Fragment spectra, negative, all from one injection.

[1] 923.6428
[106.9800,0.05] [108.9780,0.05](CHO6-) [112.0442,0.05] [112.9849,1.00](C2H2NaO4-) [122.1308,0.06] [133.1679,0.06] [194.0124,0.07] [213.1452,0.08](C10H22NaO3-) [238.9089,0.07] [373.2781,0.10]
[401.1367,0.08] [490.1036,0.08] [795.6351,0.98]
Which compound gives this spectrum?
Best ion formula, uncertain: C49H93N2NaO10P-. Another ion of the same compound would help confirm this. The spectrum may be mixed. Observed at 8.4 min. Collision energy 35.

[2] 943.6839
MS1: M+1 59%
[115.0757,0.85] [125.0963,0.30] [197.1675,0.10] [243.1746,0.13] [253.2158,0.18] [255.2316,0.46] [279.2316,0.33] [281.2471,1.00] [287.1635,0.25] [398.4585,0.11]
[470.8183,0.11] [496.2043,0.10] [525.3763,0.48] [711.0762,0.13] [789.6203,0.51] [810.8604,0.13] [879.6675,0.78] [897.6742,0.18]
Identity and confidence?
Precursor loses CH2O2 to 897.6742, CH2O2 + H2O to 879.6675. Observed at 8.4 min. Collision energy 35.

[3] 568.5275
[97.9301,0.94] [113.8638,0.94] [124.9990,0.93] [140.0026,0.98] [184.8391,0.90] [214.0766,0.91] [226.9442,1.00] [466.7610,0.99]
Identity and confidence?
Likely inorganic or metal-containing ion. Observed at 8.4 min. Collision energy 35.

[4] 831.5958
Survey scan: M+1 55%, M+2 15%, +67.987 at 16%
[97.0652,0.01] [125.0963,0.23](C8H13O-) [168.0420,0.03] [187.0964,0.12](C9H15O4-) [209.0782,0.03](C9H14NaO4-) [225.1116,0.01] [243.1224,0.06] [255.2314,0.27](C16H31O2-) [261.1327,0.08] [281.2469,0.20]
[499.3615,0.12] [521.3438,0.08] [525.3772,0.06] [547.3592,0.05] [763.6055,0.25] [770.6238,0.02] [771.6256,0.28] [831.5927,1.00](C47H84NaO10- precursor)
What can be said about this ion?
The ion is C47H84NaO10-. Another ion of the same compound would help confirm this. Observed at 8.4 min. Collision energy 35.

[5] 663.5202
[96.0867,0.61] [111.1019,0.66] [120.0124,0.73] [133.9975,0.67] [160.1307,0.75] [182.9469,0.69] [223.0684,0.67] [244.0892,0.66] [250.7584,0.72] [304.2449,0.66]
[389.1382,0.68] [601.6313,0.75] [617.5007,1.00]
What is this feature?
Best ion formula, uncertain: C38H70F3O5-. Another ion of the same compound would help confirm this. Much of the strong signal is not assigned to this ion. Observed at 8.5 min. Collision energy 35.

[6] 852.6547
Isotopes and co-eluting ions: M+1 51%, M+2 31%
[417.4763,0.11] [487.1924,0.11] [644.5971,0.27](C42H78NO3-) [648.1755,0.10] [716.3681,0.11] [806.6481,1.00](C48H88NO8- (CH2O2 lost))
What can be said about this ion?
Best ion formula, uncertain: C49H90NO10-. Observed at 8.6 min. Collision energy 35.

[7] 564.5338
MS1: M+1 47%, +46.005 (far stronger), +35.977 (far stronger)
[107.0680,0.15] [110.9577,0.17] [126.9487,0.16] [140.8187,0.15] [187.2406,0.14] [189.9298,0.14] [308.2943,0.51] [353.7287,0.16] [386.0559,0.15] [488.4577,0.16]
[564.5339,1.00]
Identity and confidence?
Best ion formula, uncertain: C36H70NO3-. This scan alone may not settle the call. Observed at 8.6 min. Collision energy 35.

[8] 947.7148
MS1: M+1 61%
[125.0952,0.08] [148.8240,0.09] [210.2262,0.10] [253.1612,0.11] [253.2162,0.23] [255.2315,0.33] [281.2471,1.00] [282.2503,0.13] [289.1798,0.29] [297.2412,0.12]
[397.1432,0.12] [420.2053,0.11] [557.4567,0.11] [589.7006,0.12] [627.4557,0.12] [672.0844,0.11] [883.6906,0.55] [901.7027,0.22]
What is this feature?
Best ion formula, uncertain: C56H97O11-. The selected precursor is its M+2 isotope peak. Observed at 8.6 min. Collision energy 35.

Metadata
Source: Homo sapiens
Mass spectrometer: Obitrap ID-X Tribrid
Sample metadata: method: HILIC, negative ESI, metabolomics; clinical group: deceased body donor; decomposition stage: Fresh; material: tibial bone; time: 2-10 days (fresh, pre-placement)
Data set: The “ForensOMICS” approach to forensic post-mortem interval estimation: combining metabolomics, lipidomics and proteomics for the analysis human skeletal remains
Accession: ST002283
